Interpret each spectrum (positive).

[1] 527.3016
95.0489;43 [C6H7O+]
159.0916;35 [C10H11N2+]
183.0916;21 [C12H11N2+]
185.1065;7 [C12H13N2+]
186.0913;11 [C12H12NO+]
198.0904;12 [C13H12NO+]
201.1036;7
215.1179;84 [C13H15N2O+]
216.1217;13
253.1343;10
255.1490;17 [C16H19N2O+]
273.1606;11
327.1505;8
341.1648;33 [C23H21N2O+]
342.1647;11
370.1562;8
381.1987;8
434.2230;8 [C29H28N3O+]
437.2337;57 [C28H29N4O+]
438.2361;18
451.2510;9 [C31H33NO2+•]
452.2335;60 [C29H30N3O2+]
453.2333;41
454.2344;10
469.2624;9 [C31H35NO3+•]
510.2792;9
525.2853;9
527.3022;100 [precursor]
Best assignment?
Tentative composition C32H39N4O3+. Another ion of the same compound would help confirm this. tR 4.0 min.

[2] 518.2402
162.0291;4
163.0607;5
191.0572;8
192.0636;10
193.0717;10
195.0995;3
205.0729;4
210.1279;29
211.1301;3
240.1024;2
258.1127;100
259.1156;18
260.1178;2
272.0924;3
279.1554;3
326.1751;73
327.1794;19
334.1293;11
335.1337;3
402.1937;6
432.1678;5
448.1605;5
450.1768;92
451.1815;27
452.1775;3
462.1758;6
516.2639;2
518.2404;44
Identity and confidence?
Mass differences fit C5H8 to 450.1768. tR 3.7 min.

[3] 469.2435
93.0703;9 [C7H9+]
95.0860;10 [C7H11+]
107.0856;15 [C8H11+]
109.1013;8 [C8H13+]
119.0856;26 [C9H11+]
121.0642;5 [C8H9O+]
121.1010;27 [C9H13+]
123.0802;5 [C8H11O+]
125.0222;8 [C6H5O3+]
133.1014;11 [C10H13+]
135.0798;9 [C9H11O+]
135.1163;7 [C10H15+]
137.0957;5 [C9H13O+]
147.0805;41 [C10H11O+]
147.1170;7 [C11H15+]
149.0955;8 [C10H13O+]
151.1117;18 [C10H15O+]
157.1014;6 [C12H13+]
161.0957;6 [C11H13O+]
163.1122;100 [C11H15O+]
164.1160;11
185.1022;6
227.1802;7
245.1909;6
255.1709;7
273.1845;7 [C18H25O2+]
399.2187;63
400.2209;12
Annotation?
Tentative composition C24H37O9+. tR 4.0 min.

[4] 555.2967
159.0899;7
184.1028;3
185.1075;22 [C12H13N2+]
199.1196;4
201.1017;17 [C12H13N2O+]
202.1065;4
239.1222;5
255.1479;4
257.1291;3
352.1783;4
394.1920;5 [C26H24N3O+]
395.1889;4
410.2087;3
411.2165;17 [C26H27N4O+]
412.2139;5
424.2044;5 [C32H26N+]
441.2308;6 [C32H29N2+]
453.2294;30
454.2325;9
465.2297;14
466.2298;4
483.2406;100 [C31H33NO4+•]
484.2426;26
485.2435;7
497.2564;3
519.2843;4
537.2817;5
555.2983;30 [precursor]
What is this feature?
Tentative composition C33H39N4O4+. tR 3.8 min.

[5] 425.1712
70.0658;24 [C4H8N+]
101.0577;2
103.0538;5 [C8H7+]
105.0661;2
112.0738;2
121.0642;12 [C8H9O+]
131.0490;49 [C9H7O+]
132.0519;3
145.0658;4
146.0236;10
149.0597;19 [C9H9O2+]
150.0619;2
163.0749;100 [C10H11O2+]
164.0776;7
181.0868;4
191.0694;21 [C11H11O3+]
192.0728;2
200.1064;5 [C13H14NO+]
215.0836;3
218.1166;4
228.1013;2
243.0745;2
260.1287;9 [C15H18NO3+]
338.1644;2
347.1429;2
365.1465;2
381.1822;2
410.2207;2
What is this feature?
Tentative composition C23H25N2O6+. tR 4.1 min.

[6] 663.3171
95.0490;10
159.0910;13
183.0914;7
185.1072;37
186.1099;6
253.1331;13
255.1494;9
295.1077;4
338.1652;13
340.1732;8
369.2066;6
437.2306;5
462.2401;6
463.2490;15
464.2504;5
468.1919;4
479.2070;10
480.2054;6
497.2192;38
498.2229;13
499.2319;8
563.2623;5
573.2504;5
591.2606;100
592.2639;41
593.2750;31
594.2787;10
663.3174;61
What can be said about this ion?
By mass alone: 159.0910 C10H11N2+, 95.0490 C6H7O+. tR 4.2 min.

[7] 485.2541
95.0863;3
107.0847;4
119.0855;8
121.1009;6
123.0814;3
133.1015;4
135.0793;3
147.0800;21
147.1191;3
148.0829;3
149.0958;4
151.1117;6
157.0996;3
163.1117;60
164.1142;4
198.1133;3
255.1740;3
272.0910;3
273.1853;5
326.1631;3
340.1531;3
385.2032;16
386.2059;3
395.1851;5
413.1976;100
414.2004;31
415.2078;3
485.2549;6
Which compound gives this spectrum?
By mass alone: 163.1117 C11H15O+, 151.1117 C10H15O+, 121.1009 C9H13+, 119.0855 C9H11+. tR 4.0 min.

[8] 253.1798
81.0701;6 [C6H9+]
91.0546;5 [C7H7+]
93.0708;5 [C7H9+]
95.0852;8 [C7H11+]
105.0699;10 [C8H9+]
107.0854;5 [C8H11+]
109.0637;5
109.1012;12 [C8H13+]
119.0848;6 [C9H11+]
121.1003;6 [C9H13+]
123.0805;6 [C8H11O+]
123.1163;10 [C9H15+]
131.0846;6 [C10H11+]
133.1010;13 [C10H13+]
135.0800;4
137.0595;5 [C8H9O2+]
137.0955;13 [C9H13O+]
143.0858;4
145.1016;5
147.1190;4
151.1116;11 [C10H15O+]
161.1333;4
179.1066;100 [C11H15O2+]
180.1100;9
189.1627;4
205.0844;6
207.1759;4
233.0805;22
What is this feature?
Likely formula C15H24O3 ([M+H]+, ion C15H25O3+). tR 3.9 min.

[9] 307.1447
91.0543;100 [C7H7+]
92.0593;7
95.0497;4
103.0536;2
111.0556;8 [C5H7N2O+]
115.0517;3
117.0579;3
119.0749;3
120.0797;4
123.0793;4
130.0642;8 [C9H8N+]
131.0755;3
132.0807;70 [C9H10N+]
133.0838;8
146.0617;3
159.0914;3
160.0753;4 [C10H10NO+]
160.0993;3
161.0968;3
185.1062;4 [C12H13N2+]
187.0864;13 [C11H11N2O+]
188.0939;38 [C11H12N2O+•]
189.0953;9
201.1030;3
216.0893;7
234.1261;4
279.1489;72 [C18H19N2O+]
280.1528;13
Best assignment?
Likely formula C19H18N2O2 ([M+H]+, ion C19H19N2O2+). tR 3.9 min.
Chance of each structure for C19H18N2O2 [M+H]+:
  diphenylalazine A, CN1C(=O)C(Cc2ccccc2)NC(=O)C1=Cc1ccccc1 (0.45)
  O=C1NC(Cc2ccccc2)C(=O)N2Cc3ccccc3CC12 (0.03)
  something else (0.52)

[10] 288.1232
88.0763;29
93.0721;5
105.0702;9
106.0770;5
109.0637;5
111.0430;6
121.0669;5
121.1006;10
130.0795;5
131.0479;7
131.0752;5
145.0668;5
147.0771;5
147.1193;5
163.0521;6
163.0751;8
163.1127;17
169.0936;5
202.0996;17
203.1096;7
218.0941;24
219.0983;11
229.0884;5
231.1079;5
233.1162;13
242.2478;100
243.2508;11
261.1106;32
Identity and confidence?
Likely formula C16H17NO4 ([M+H]+, ion C16H18NO4+). tR 4.1 min.

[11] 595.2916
139.0384;2
183.0935;3
184.0990;3
185.1068;18 [C12H13N2+]
201.1034;2
255.1471;3
297.1223;5 [C17H17N2O3+]
299.1393;5 [C17H19N2O3+]
326.1638;3
338.1653;8 [C23H20N3+]
385.2025;18 [C24H25N4O+]
386.2054;3
395.1863;3
410.2118;6 [C28H28NO2+]
411.2141;3
452.1982;2
464.1957;5 [C29H26N3O3+]
481.2240;6 [C29H29N4O3+]
482.2285;3
521.2186;15 [C31H29N4O4+]
522.2227;6
523.2341;100 [C31H31N4O4+]
524.2379;37
525.2486;27 [C31H33N4O4+]
526.2507;7
527.2574;2
593.2773;2
595.2899;17 [precursor]
Which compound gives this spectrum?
Tentative composition C35H39N4O5+. tR 4.1 min.

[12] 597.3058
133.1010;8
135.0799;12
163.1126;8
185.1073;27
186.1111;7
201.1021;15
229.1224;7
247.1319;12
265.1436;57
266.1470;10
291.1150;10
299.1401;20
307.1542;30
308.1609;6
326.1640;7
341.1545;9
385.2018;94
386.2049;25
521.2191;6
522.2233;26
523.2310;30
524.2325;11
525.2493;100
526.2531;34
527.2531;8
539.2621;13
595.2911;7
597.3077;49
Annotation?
By mass alone: 135.0799 C9H11O+, 133.1010 C10H13+. tR 4.1 min.

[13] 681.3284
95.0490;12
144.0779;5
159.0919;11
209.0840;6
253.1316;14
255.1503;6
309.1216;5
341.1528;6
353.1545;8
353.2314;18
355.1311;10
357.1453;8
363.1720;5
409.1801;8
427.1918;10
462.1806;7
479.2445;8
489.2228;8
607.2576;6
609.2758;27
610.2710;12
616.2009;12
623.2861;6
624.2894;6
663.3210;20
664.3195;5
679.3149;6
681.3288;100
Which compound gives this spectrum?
By mass alone: 159.0919 C10H11N2+, 95.0490 C6H7O+. tR 3.8 min.

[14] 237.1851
81.0700;28 [C6H9+]
91.0545;15 [C7H7+]
93.0697;32 [C7H9+]
95.0863;29 [C7H11+]
105.0690;49 [C8H9+]
107.0856;55 [C8H11+]
109.0650;26 [C7H9O+]
109.1005;29 [C8H13+]
111.0811;20 [C7H11O+]
119.0850;50 [C9H11+]
121.1010;64 [C9H13+]
123.0801;48 [C8H11O+]
123.1164;82 [C9H15+]
133.1009;33 [C10H13+]
135.0791;100
135.1163;86 [C10H15+]
137.0959;22 [C9H13O+]
145.0998;26
147.1172;41 [C11H15+]
149.0959;84 [C10H13O+]
149.1320;16 [C11H17+]
159.1156;20
161.1313;43 [C12H17+]
163.1116;29 [C11H15O+]
189.1260;35
203.1791;33
204.1510;21 [C14H20O+•]
219.1741;60 [C15H23O+]
What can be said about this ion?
Likely formula C15H24O2 ([M+H]+, ion C15H25O2+). tR 3.7 min.

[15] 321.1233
91.0554;6
107.0492;41 [C7H7O+]
108.0557;4
116.0488;7 [C8H6N+]
118.0648;6 [C8H8N+]
131.0488;4
133.0509;8
134.0564;5
146.0604;15 [C9H8NO+]
148.0749;100 [C9H10NO+]
149.0806;14
160.0746;3
187.0868;41 [C11H11N2O+]
188.0878;6
199.0871;3
203.0814;11 [C11H11N2O2+]
207.0736;3
209.0968;3
215.0809;8 [C12H11N2O2+]
234.0903;5 [C16H12NO+]
235.0968;6
236.1060;7 [C16H14NO+]
250.1237;7
280.0971;4 [C17H14NO3+]
287.0207;4
293.1282;31 [C18H17N2O2+]
294.1351;3
321.1237;9 [precursor]
Identity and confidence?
Tentative composition C19H17N2O3+. tR 3.8 min.

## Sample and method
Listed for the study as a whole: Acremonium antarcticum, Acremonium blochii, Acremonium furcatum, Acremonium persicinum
Mass spectrometer: impact HD
Study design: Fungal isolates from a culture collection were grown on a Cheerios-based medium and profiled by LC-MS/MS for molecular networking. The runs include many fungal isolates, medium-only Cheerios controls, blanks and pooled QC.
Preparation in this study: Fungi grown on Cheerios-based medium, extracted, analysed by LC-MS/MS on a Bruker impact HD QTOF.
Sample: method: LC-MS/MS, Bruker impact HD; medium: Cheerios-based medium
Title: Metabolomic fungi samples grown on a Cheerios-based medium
Keywords: Metabolomic, fungi, Microbes, Cheerios
